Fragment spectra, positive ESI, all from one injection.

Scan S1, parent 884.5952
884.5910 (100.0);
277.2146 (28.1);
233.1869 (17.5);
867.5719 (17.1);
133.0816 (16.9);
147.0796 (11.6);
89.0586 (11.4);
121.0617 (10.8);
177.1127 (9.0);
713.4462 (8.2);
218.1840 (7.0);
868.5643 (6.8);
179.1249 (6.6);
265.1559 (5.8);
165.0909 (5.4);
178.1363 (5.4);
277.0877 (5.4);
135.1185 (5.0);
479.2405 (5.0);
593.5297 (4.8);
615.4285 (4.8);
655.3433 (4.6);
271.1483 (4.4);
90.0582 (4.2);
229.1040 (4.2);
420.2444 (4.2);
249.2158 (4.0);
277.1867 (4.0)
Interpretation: Mass differences fit NH3 to 867.5719. By mass alone: 89.0586 C4H9O2+. Possible markers: 89.0586 (polyethylene glycol unit). tR 609 s.

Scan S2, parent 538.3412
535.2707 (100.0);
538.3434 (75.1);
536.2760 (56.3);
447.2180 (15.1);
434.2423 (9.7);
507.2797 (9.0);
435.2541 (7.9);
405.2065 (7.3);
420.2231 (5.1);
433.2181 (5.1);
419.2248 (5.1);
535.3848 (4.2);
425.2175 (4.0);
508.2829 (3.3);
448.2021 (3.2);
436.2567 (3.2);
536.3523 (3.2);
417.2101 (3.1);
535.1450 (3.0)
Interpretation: Likely siloxane background ion. This scan alone may not settle the call. Estimated probability 0.93. tR 611 s.

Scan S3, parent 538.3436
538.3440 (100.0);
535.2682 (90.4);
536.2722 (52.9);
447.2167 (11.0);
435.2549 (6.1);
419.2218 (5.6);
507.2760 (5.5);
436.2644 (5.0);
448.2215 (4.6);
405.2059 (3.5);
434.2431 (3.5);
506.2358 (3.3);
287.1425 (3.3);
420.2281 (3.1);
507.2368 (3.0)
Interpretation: Likely siloxane background ion. This scan alone may not settle the call. Estimated probability 0.93. tR 614 s.

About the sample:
Species: Citrus sinensis
MS platform: maXis 4G
Sample metadata: material: leaf; extract: ethanol (100%)
Data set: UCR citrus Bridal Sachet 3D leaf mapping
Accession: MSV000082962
